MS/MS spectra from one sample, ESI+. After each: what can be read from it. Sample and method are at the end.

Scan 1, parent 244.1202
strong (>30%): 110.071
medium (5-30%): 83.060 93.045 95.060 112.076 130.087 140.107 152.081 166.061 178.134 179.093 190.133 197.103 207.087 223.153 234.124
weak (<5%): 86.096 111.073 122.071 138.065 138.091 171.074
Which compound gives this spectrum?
Fragments with one fitting formula: 152.081 C7H10N3O+, 140.107 C8H14NO+, 110.071 C5H8N3+, 95.060 C5H7N2+, 83.060 C4H7N2+. Often a marker: 110.071 (histidine immonium); isomers are possible. No formula scored well. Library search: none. RT = 36 s

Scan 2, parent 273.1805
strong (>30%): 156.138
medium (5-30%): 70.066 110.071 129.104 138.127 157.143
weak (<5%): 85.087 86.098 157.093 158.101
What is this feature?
Best ion formula, uncertain: C13H25N2O4+. Another ion of the same compound would help confirm this. RT = 39 s.
Peak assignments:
- 156.138: C9H18NO+
- 138.127: C9H16N+
- 70.066: C4H8N+

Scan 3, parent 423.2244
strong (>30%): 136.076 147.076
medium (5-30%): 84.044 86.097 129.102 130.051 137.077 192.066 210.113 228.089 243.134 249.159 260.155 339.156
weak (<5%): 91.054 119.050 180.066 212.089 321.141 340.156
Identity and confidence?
[M+H]+ of C20H30N4O6; a weak lead is Tyr-Leu-Gln, CC(C)CC(NC(=O)C(N)Cc1ccc(O)cc1)C(=O)NC(CCC(N)=O)C(=O)O or something close to it. Class: Polypeptides. RT = 44 s.
Peak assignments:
- 339.156: C19H21N3O3+•
- 249.159: C14H21N2O2+
- 243.134: C11H19N2O4+
- 192.066: C10H10NO3+
- 147.076: C5H11N2O3+
- 136.076: C8H10NO+
- 129.102: C6H13N2O+
- 91.054: C7H7+
- 86.097: C5H12N+
- 84.044: C4H6NO+
Possible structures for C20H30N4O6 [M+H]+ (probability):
- Tyr-Leu-Gln, CC(C)CC(NC(=O)C(N)Cc1ccc(O)cc1)C(=O)NC(CCC(N)=O)C(=O)O 0.17
- other 0.83

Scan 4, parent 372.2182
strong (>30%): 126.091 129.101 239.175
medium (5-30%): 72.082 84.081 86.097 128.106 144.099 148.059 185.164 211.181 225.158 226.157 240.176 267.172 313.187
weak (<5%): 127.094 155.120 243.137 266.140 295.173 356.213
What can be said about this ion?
Fragments with one fitting formula: 126.091 C7H12NO+, 86.097 C5H12N+, 84.081 C5H10N+. Often a marker: 86.097 (leucine or isoleucine immonium); isomers are possible. No formula scored well. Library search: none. RT = 47 s

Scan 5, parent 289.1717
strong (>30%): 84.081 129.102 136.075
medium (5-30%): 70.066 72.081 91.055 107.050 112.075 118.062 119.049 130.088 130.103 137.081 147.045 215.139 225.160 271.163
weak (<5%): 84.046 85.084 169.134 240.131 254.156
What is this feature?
Fragments with one fitting formula: 84.081 C5H10N+, 72.081 C4H10N+, 70.066 C4H8N+. Often a marker: 84.081 (lysine or pipecolate immonium); isomers are possible. No formula scored well. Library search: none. RT = 54 s

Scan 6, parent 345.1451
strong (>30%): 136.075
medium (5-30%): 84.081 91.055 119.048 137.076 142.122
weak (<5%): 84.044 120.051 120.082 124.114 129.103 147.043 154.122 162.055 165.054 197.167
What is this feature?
[M+H]+ of C18H20N2O5; a weak lead is Tyr-Tyr, NC(Cc1ccc(O)cc1)C(=O)NC(Cc1ccc(O)cc1)C(=O)O or something close to it. Class: Carboxylic acids and derivatives. RT = 57 s.
Peak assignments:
- 165.054: C9H9O3+
- 142.122: C8H16NO+
- 136.075: C8H10NO+
- 119.048: C8H7O+
- 91.055: C7H7+
- 84.081: C5H10N+
Possible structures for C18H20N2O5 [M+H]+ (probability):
- Tyr-Tyr, NC(Cc1ccc(O)cc1)C(=O)NC(Cc1ccc(O)cc1)C(=O)O 0.67
- other 0.33

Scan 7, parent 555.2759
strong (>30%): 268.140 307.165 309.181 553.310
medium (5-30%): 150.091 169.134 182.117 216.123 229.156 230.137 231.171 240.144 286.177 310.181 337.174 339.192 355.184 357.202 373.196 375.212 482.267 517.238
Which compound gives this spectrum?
Precursor loses C6H12O6 to 375.212, C12H20O10 to 231.171. Fragments with one fitting formula: 150.091 C9H12NO+. No formula scored well. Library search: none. RT = 76 s

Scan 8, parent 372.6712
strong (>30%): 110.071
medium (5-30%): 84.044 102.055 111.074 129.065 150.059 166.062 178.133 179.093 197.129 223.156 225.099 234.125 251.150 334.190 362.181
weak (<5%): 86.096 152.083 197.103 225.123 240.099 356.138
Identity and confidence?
Fragments with one fitting formula: 129.065 C5H9N2O2+, 110.071 C5H8N3+, 102.055 C4H8NO2+, 84.044 C4H6NO+. Often a marker: 110.071 (histidine immonium), 84.044 (glutamate or glutamine fragment); isomers are possible. No formula scored well. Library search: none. RT = 88 s

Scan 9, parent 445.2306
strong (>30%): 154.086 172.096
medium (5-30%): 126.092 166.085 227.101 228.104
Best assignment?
Fragments with one fitting formula: 154.086 C8H12NO2+. Formula candidates: C17H38N2O9P+ (score 0.16, explains 82%). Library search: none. RT = 89 s

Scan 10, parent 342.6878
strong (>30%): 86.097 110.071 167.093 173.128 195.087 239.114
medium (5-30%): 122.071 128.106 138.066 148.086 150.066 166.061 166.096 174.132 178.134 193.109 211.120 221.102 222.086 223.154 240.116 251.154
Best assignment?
Fragments with one fitting formula: 138.066 C6H8N3O+, 128.106 C7H14NO+, 122.071 C6H8N3+, 110.071 C5H8N3+, 86.097 C5H12N+. Often a marker: 110.071 (histidine immonium), 86.097 (leucine or isoleucine immonium); isomers are possible. No formula scored well. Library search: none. RT = 94 s

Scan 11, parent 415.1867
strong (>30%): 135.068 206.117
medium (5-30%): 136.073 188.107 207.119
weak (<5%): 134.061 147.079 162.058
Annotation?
Ion C22H27N2O6+, likely [M+H]+ of C22H26N2O6; structure open. RT = 107 s.
Peak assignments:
- 206.117: C12H16NO2+
- 188.107: C12H14NO+
- 135.068: C8H9NO+•

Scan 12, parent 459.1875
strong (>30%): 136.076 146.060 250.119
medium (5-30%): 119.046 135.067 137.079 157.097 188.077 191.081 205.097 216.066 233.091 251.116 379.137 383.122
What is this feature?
[M+H]+ of C22H26N4O7; probably Asn-Tyr-Tyr, NC(=O)CC(N)C(=O)NC(Cc1ccc(O)cc1)C(=O)NC(Cc1ccc(O)cc1)C(=O)O or a near isomer. Class: Polypeptides. RT = 119 s.
Peak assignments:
- 383.122: C20H19N2O6+ loss of C2H8N2O
- 379.137: C20H19N4O4+ loss of C2H8O3
- 251.116: C16H15N2O+
- 233.091: C12H13N2O3+
- 205.097: C11H13N2O2+
- 191.081: C10H11N2O2+
- 157.097: C7H13N2O2+
- 146.060: C9H8NO+
- 136.076: C8H10NO+
Possible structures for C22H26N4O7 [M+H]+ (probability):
- Asn-Tyr-Tyr, NC(=O)CC(N)C(=O)NC(Cc1ccc(O)cc1)C(=O)NC(Cc1ccc(O)cc1)C(=O)O 0.70
- other 0.30

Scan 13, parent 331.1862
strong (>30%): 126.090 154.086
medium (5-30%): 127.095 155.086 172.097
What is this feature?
Best ion formula, uncertain: C15H27N2O6+. RT = 150 s.
Peak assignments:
- 172.097: C8H14NO3+
- 154.086: C8H12NO2+
- 126.090: C7H12NO+
Possible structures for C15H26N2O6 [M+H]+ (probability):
- CCOC(=O)CNC(=O)CCCCCC(=O)NCC(=O)OCC 0.06
- CC(C)CC(NC(=O)C1OC1C(=O)O)C(=O)NCCCCCO 0.04
- other 0.90

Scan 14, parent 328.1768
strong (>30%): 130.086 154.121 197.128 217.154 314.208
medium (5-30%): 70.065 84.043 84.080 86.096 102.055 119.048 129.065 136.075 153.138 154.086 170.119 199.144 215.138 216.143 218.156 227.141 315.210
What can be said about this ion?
Best ion formula, uncertain: C16H26NO6+. This scan alone may not settle the call. RT = 166 s

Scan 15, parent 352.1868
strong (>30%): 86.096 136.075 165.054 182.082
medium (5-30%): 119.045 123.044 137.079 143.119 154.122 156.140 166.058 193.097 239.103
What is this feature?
[M+H]+ of C17H25N3O5; a weak lead is Leu-Gly-Tyr, CC(C)CC(N)C(=O)NCC(=O)NC(Cc1ccc(O)cc1)C(=O)O or something close to it. Class: Polypeptides. RT = 166 s.
Peak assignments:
- 239.103: C11H15N2O4+
- 193.097: C10H13N2O2+
- 165.054: C9H9O3+
- 154.122: C9H16NO+
- 136.075: C8H10NO+
- 123.044: C7H7O2+
- 119.045: C3H7N2O3+
- 86.096: C5H12N+
Possible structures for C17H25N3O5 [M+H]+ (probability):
- Leu-Gly-Tyr, CC(C)CC(N)C(=O)NCC(=O)NC(Cc1ccc(O)cc1)C(=O)O 0.51
- Ile-Gly-Tyr, CCC(C)C(N)C(=O)NCC(=O)NC(Cc1ccc(O)cc1)C(=O)O 0.07
- Gly-Leu-Tyr, CC(C)CC(NC(=O)CN)C(=O)NC(Cc1ccc(O)cc1)C(=O)O 0.04
- other 0.38

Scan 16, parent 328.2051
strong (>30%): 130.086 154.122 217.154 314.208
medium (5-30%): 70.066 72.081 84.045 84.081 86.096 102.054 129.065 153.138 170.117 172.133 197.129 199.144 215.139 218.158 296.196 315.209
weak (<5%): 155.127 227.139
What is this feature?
Fragments with one fitting formula: 172.133 C9H18NO2+, 153.138 C9H17N2+, 130.086 C6H12NO2+, 129.065 C5H9N2O2+, 102.054 C4H8NO2+, 86.096 C5H12N+, 84.081 C5H10N+, 84.045 C4H6NO+, 72.081 C4H10N+. Often a marker: 86.096 (leucine or isoleucine immonium), 84.081 (lysine or pipecolate immonium), 84.045 (glutamate or glutamine fragment); isomers are possible. No formula scored well. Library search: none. RT = 168 s

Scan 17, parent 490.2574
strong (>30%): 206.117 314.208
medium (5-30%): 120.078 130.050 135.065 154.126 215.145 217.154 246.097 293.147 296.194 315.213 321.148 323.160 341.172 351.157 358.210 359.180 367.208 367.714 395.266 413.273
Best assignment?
Fragments with one fitting formula: 130.050 C5H8NO3+. Formula candidates: C22H40N3O7S+ (score 0.09, explains 83%). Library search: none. RT = 169 s

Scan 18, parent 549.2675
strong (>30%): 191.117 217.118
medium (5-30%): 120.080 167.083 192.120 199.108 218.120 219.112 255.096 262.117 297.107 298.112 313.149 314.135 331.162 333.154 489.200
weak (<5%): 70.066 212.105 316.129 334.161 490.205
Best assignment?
Best ion formula, uncertain: C25H37N6O8+. This scan alone may not settle the call. RT = 170 s.
Peak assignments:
- 334.161: C13H24N3O7+
- 314.135: C13H20N3O6+
- 313.149: C13H21N4O5+
- 262.117: C13H16N3O3+
- 255.096: C11H15N2O5+
- 219.112: C12H15N2O2+
- 217.118: C9H17N2O4+
- 191.117: C11H15N2O+
- 120.080: C8H10N+
Possible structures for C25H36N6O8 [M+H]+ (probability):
- NC(=O)CCC(NC(=O)C1CCCN1C(=O)C1CCCN1C(=O)C1CCC(=O)N1)C(=O)N1CCCC1C(=O)O (in silico) 0.14
- other 0.86

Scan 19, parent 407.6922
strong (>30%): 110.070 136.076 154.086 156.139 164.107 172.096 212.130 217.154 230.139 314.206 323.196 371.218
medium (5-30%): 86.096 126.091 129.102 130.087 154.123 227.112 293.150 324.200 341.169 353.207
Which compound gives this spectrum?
Fragments with one fitting formula: 164.107 C10H14NO+, 154.086 C8H12NO2+, 136.076 C8H10NO+, 126.091 C7H12NO+, 86.096 C5H12N+. Often a marker: 136.076 (tyrosine immonium), 86.096 (leucine or isoleucine immonium); isomers are possible. No formula scored well. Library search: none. RT = 175 s

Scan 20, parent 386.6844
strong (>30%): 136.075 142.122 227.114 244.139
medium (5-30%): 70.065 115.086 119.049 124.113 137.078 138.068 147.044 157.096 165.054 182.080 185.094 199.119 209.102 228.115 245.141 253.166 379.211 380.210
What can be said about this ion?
Fragments with one fitting formula: 142.122 C8H16NO+, 115.086 C5H11N2O+, 70.065 C4H8N+. Often a marker: 70.065 (proline immonium); isomers are possible. No formula scored well. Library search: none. RT = 178 s

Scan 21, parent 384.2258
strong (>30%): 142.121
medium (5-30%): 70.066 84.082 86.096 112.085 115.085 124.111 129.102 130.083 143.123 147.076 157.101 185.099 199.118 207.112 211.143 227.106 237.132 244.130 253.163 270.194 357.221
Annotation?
Fragments with one fitting formula: 157.101 C12H13+, 147.076 C5H11N2O3+, 129.102 C6H13N2O+, 124.111 C8H14N+, 86.096 C5H12N+. No formula scored well. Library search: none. RT = 184 s

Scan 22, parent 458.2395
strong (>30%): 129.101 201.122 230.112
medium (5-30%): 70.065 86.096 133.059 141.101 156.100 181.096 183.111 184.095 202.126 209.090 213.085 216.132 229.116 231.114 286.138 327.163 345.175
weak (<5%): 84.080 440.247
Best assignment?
Fragments with one fitting formula: 86.096 C5H12N+, 70.065 C4H8N+. Often a marker: 86.096 (leucine or isoleucine immonium); isomers are possible. No formula scored well. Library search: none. RT = 187 s

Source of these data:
Source given for the study: food metagenome
Acquired on: maXis
Preparation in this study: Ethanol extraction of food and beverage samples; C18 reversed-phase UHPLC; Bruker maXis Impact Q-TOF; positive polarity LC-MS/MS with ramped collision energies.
Material: food and beverage
Method: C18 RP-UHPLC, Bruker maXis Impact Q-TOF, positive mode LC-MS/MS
Extract: ethanol
Data set: Global Foodomics dataset 3500
MassIVE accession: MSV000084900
